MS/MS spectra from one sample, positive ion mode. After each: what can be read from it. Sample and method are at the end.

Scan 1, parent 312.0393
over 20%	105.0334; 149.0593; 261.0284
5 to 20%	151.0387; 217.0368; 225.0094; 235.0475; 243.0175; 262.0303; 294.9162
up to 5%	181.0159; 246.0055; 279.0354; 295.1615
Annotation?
Candidate ion formulas, none certain: C9H14NO9S+ (score 0.11, explains 79%). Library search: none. It comes off at 116 s.

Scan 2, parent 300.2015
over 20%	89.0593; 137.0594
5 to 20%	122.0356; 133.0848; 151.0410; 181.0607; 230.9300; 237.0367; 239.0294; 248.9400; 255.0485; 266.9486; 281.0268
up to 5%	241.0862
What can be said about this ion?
Likely Hexaethylene glycol, OCCOCCOCCOCCOCCOCCO (C12H26O7, [M+NH4]+). A better scan would help confirm this. It comes off at 117 s.
Chance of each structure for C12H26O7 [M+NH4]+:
  Hexaethylene glycol, OCCOCCOCCOCCOCCOCCO, p=79%
  not listed, p=21%
Annotated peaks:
  m/z 137.0594 C8H9O2+
  m/z 133.0848 C6H13O3+
  m/z 89.0593 C4H9O2+

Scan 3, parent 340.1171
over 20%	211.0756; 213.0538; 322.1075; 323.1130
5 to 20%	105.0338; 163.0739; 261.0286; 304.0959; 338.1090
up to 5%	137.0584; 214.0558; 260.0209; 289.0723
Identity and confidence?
Likely formula C19H17NO5 ([M+H]+, ion C19H18NO5+). It comes off at 121 s.
Annotated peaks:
  m/z 322.1075 C19H16NO4+
  m/z 304.0959 C19H14NO3+
  m/z 213.0538 C13H9O3+
  m/z 211.0756 C14H11O2+
  m/z 163.0739 C10H11O2+
  m/z 137.0584 C8H9O2+
  m/z 105.0338 C7H5O+

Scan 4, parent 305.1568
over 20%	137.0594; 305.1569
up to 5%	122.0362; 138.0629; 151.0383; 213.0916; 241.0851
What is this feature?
Likely Hexaethylene glycol, OCCOCCOCCOCCOCCOCCO (C12H26O7, [M+Na]+). Another ion of the same compound would help confirm this. It comes off at 122 s.
Annotated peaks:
  m/z 305.1569 C12H26NaO7+ precursor
  m/z 137.0594 C8H9O2+

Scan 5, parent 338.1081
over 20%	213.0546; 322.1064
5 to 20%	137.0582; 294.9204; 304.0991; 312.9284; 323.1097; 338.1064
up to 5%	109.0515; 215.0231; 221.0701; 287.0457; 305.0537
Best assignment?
Candidate ion formulas, none certain: C16H20NO5S+ (score 0.10, explains 60%). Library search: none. It comes off at 124 s.

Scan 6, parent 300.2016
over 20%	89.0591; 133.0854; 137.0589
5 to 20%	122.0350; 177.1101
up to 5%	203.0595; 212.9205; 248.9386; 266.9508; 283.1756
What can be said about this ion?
Likely Hexaethylene glycol, OCCOCCOCCOCCOCCOCCO (C12H26O7, [M+NH4]+). Likely class: Organooxygen compounds. It comes off at 125 s.
Chance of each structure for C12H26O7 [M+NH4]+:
  Hexaethylene glycol, OCCOCCOCCOCCOCCOCCO, p=83%
  not listed, p=17%
Annotated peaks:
  m/z 283.1756 C12H27O7+
  m/z 137.0589 C8H9O2+
  m/z 133.0854 C6H13O3+
  m/z 89.0591 C4H9O2+

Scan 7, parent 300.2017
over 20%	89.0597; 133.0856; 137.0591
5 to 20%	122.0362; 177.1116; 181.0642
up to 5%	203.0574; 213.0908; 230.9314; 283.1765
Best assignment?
Likely Hexaethylene glycol, OCCOCCOCCOCCOCCOCCO (C12H26O7, [M+NH4]+). Likely class: Organooxygen compounds. It comes off at 127 s.
Chance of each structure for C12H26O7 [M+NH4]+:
  Hexaethylene glycol, OCCOCCOCCOCCOCCOCCO, p=82%
  not listed, p=18%
Annotated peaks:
  m/z 283.1765 C12H27O7+
  m/z 137.0591 C8H9O2+
  m/z 133.0856 C6H13O3+
  m/z 89.0597 C4H9O2+

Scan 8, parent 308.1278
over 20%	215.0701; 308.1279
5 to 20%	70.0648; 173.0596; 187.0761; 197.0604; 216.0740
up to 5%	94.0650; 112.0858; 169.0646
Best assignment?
By mass alone: 70.0648 C4H8N+. No confident formula. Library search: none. It comes off at 135 s.

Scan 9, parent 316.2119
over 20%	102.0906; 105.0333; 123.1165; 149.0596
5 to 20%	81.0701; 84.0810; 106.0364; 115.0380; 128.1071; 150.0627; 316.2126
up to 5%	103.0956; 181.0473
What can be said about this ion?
Likely formula C16H29NO5 ([M+H]+, ion C16H30NO5+). Likely class: Fatty Acyls. It comes off at 136 s.
Chance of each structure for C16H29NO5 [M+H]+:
  COC(=O)CCC(=O)OCCN1C(C)(C)CC(O)CC1(C)C, p=21%
  COC(=O)CCC(=O)OC1CC(C)(C)N(CCO)C(C)(C)C1 (in silico), p=6%
  not listed, p=73%
Annotated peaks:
  m/z 316.2126 C16H30NO5+ precursor
  m/z 149.0596 C9H9O2+
  m/z 128.1071 C7H14NO+
  m/z 123.1165 C9H15+
  m/z 115.0380 C5H7O3+
  m/z 105.0333 C7H5O+
  m/z 102.0906 C5H12NO+
  m/z 84.0810 C5H10N+
  m/z 81.0701 C6H9+

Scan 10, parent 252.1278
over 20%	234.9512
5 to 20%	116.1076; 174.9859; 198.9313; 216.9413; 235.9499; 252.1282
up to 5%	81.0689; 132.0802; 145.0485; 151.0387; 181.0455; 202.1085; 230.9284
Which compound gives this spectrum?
Likely inorganic or metal-containing ion. It comes off at 139 s.

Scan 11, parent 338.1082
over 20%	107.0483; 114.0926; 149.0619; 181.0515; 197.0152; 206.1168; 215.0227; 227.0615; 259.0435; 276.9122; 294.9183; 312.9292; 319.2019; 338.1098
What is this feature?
By mass alone: 114.0926 C6H12NO+. No confident formula. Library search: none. It comes off at 140 s.

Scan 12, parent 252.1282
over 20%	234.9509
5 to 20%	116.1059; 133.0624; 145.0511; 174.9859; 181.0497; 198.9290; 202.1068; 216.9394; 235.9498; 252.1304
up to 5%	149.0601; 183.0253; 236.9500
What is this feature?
Likely inorganic or metal-containing ion. It comes off at 140 s.

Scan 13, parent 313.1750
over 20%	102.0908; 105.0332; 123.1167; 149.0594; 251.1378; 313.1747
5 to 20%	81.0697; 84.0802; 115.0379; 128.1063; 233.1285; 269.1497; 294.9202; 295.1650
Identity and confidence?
Best ion formula, uncertain: C15H25N2O5+. A better scan would help confirm this. It comes off at 140 s.
Annotated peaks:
  m/z 313.1747 C15H25N2O5+ precursor
  m/z 295.1650 C15H23N2O4+
  m/z 269.1497 C13H21N2O4+
  m/z 251.1378 C13H19N2O3+
  m/z 233.1285 C13H17N2O2+
  m/z 149.0594 C9H9O2+
  m/z 128.1063 C7H14NO+
  m/z 123.1167 C9H15+
  m/z 115.0379 C5H7O3+
  m/z 105.0332 C7H5O+
  m/z 102.0908 C5H12NO+
  m/z 84.0802 C5H10N+
  m/z 81.0697 C6H9+

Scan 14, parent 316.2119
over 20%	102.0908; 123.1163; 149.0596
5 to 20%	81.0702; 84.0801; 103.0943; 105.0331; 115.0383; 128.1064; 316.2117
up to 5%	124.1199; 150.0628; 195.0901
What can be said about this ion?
Likely formula C16H29NO5 ([M+H]+, ion C16H30NO5+). Likely class: Fatty Acyls. It comes off at 143 s.
Chance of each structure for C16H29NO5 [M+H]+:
  COC(=O)CCC(=O)OCCN1C(C)(C)CC(O)CC1(C)C, p=21%
  COC(=O)CCC(=O)OC1CC(C)(C)N(CCO)C(C)(C)C1 (in silico), p=6%
  not listed, p=73%
Annotated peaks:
  m/z 316.2117 C16H30NO5+ precursor
  m/z 149.0596 C9H9O2+
  m/z 128.1064 C7H14NO+
  m/z 123.1163 C9H15+
  m/z 115.0383 C5H7O3+
  m/z 105.0331 C7H5O+
  m/z 102.0908 C5H12NO+
  m/z 84.0801 C5H10N+
  m/z 81.0702 C6H9+

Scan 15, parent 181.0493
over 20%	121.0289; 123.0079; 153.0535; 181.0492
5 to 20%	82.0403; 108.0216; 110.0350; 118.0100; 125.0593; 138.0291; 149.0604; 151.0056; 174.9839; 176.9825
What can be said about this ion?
Composition C9H9O4+; not identified further. It comes off at 143 s.

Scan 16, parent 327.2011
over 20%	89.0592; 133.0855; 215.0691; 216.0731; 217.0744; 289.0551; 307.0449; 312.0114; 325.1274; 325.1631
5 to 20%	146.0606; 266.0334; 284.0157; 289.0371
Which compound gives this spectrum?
[M+H]+ of C14H30O8; best candidate, uncertain: heptaethylene glycol, OCCOCCOCCOCCOCCOCCOCCO. Much of the strong signal is not assigned to this ion. It comes off at 158 s.

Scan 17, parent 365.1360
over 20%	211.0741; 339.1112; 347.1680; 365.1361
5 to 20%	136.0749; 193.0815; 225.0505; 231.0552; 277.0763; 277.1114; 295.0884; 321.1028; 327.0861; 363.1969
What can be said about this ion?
Composition C20H22NaO5+; not identified further. Another ion of the same compound would help confirm this. It comes off at 163 s.

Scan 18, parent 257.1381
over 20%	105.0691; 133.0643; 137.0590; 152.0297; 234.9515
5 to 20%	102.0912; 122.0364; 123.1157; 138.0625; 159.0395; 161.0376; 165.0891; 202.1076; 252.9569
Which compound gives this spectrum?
Likely formula C13H20O5 ([M+H]+, ion C13H21O5+). A better scan would help confirm this. It comes off at 163 s.
Chance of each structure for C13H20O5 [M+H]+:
  2-[4-(3-Hydroxypropyl)-2-methoxyphenoxy]-1,3-propanediol, COc1cc(CCCO)ccc1OC(CO)CO, p=40%
  not listed, p=60%
Annotated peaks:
  m/z 165.0891 C10H13O2+
  m/z 137.0590 C8H9O2+
  m/z 133.0643 C9H9O+
  m/z 123.1157 C9H15+
  m/z 105.0691 C8H9+

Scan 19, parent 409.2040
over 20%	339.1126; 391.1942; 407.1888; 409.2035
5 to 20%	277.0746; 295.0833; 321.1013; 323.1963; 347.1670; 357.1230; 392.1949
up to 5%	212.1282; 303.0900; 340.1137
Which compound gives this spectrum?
Losses from the precursor: H2O to 391.1942. Candidate ion formulas, none certain: C23H26FN4O2+ (score 0.74, explains 82%); C26H25N4O+ (score 0.15, explains 76%). If right, neutral C23H25FN4O2, [M+H]+. Assuming C23H26FN4O2+: fragment formulas: 391.1942 C23H24FN4O+, 347.1670 C21H20FN4+, 321.1013 C19H14FN2O2+, 295.0833 C17H12FN2O2+, 277.0746 C17H10FN2O+. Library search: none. It comes off at 163 s.

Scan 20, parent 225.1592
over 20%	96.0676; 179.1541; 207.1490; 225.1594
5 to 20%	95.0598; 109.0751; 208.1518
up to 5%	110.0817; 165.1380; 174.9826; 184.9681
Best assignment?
[M+H]+ of C12H20N2O2; best candidate, uncertain: 8-(1-methylimidazol-2-yl)octanoic acid, Cn1ccnc1CCCCCCCC(=O)O. Likely class: Fatty Acyls. It comes off at 164 s.
Chance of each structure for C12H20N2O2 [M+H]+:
  8-(1-methylimidazol-2-yl)octanoic acid, Cn1ccnc1CCCCCCCC(=O)O, p=50%
  not listed, p=50%
Annotated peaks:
  m/z 225.1594 C12H21N2O2+ precursor
  m/z 207.1490 C12H19N2O+
  m/z 179.1541 C11H19N2+
  m/z 109.0751 C6H9N2+
  m/z 95.0598 C5H7N2+

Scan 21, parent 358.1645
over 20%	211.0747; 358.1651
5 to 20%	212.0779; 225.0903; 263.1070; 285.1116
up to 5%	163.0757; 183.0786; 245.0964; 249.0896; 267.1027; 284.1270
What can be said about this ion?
Candidate ion formulas, none certain: C20H24NO5+ (score 0.64, explains 93%). Assuming C20H24NO5+: fragment formulas: 285.1116 C17H17O4+, 284.1270 C17H18NO3+, 263.1070 C18H15O2+, 249.0896 C17H13O2+, 245.0964 C18H13O+, 225.0903 C15H13O2+, 211.0747 C14H11O2+. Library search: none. It comes off at 166 s.

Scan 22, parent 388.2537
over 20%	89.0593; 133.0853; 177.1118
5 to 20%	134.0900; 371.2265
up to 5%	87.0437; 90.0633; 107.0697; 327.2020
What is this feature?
Likely Octaethylene glycol, OCCOCCOCCOCCOCCOCCOCCOCCO (C16H34O9, [M+NH4]+). Likely class: Organooxygen compounds. It comes off at 169 s.
Chance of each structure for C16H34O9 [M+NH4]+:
  Octaethylene glycol, OCCOCCOCCOCCOCCOCCOCCOCCO, p=89%
  not listed, p=11%
Annotated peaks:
  m/z 371.2265 C16H35O9+
  m/z 327.2020 C14H31O8+
  m/z 177.1118 C8H17O4+
  m/z 133.0853 C6H13O3+
  m/z 89.0593 C4H9O2+

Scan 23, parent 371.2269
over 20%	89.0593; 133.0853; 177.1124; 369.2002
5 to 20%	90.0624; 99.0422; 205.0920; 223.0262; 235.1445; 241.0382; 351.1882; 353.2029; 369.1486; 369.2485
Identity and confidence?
Best ion formula, uncertain: C16H35O9+. It comes off at 169 s.
Annotated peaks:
  m/z 177.1124 C8H17O4+
  m/z 133.0853 C6H13O3+
  m/z 99.0422 C5H7O2+
  m/z 89.0593 C4H9O2+

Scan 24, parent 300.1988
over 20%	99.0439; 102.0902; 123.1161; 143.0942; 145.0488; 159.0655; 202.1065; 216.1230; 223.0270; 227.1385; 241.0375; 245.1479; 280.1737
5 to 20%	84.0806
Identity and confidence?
By mass alone: 84.0806 C5H10N+. Commonly read as 84.0806 (lysine or pipecolate immonium), though other structures fit. No confident formula. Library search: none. It comes off at 171 s.

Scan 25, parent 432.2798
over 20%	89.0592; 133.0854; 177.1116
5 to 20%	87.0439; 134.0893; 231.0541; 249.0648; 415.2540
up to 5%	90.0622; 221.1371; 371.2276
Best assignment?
Likely Nonaethylene glycol, OCCOCCOCCOCCOCCOCCOCCOCCOCCO (C18H38O10, [M+NH4]+). Likely class: Organooxygen compounds. It comes off at 179 s.
Chance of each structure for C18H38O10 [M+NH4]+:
  Nonaethylene glycol, OCCOCCOCCOCCOCCOCCOCCOCCOCCO, p=86%
  not listed, p=14%
Annotated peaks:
  m/z 415.2540 C18H39O10+
  m/z 221.1371 C10H21O5+
  m/z 177.1116 C8H17O4+
  m/z 133.0854 C6H13O3+
  m/z 89.0592 C4H9O2+
  m/z 87.0439 C4H7O2+

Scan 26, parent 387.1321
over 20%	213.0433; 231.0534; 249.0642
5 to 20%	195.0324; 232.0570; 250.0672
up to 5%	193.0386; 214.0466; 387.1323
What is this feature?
Candidate ion formulas, none certain: C18H19N4O6+ (score 0.09, explains 95%). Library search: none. It comes off at 180 s.

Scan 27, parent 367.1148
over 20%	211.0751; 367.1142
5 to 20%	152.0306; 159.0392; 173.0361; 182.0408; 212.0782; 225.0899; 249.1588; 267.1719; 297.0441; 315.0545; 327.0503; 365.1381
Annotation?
Composition C19H20NaO6+; not identified further. Another ion of the same compound would help confirm this. It comes off at 182 s.

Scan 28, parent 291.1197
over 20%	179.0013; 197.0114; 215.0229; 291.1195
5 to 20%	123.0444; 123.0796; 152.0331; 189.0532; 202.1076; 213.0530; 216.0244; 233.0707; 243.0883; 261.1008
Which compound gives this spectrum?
Best ion formula, uncertain: C14H20NaO5+. A better scan would help confirm this. Much of the strong signal is not assigned to this ion. It comes off at 190 s.

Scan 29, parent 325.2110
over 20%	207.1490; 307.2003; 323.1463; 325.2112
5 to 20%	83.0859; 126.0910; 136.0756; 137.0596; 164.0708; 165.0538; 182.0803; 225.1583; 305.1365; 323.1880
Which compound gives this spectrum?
Best ion formula, uncertain: C17H29N2O4+. A better scan would help confirm this. It comes off at 193 s.
Annotated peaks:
  m/z 325.2112 C17H29N2O4+ precursor
  m/z 307.2003 C17H27N2O3+
  m/z 225.1583 C12H21N2O2+
  m/z 207.1490 C12H19N2O+
  m/z 182.0803 C9H12NO3+
  m/z 165.0538 C9H9O3+
  m/z 164.0708 C9H10NO2+
  m/z 137.0596 C8H9O2+
  m/z 136.0756 C8H10NO+
  m/z 126.0910 C7H12NO+
  m/z 83.0859 C6H11+

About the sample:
Organism or sample type: Homo sapiens
Mass spectrometer: impact
Clinical group: healthy
Extract: methanol-water (1:1)
Method: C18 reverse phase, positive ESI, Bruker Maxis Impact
Material: feces
Project: SEED Grants - - Fecal
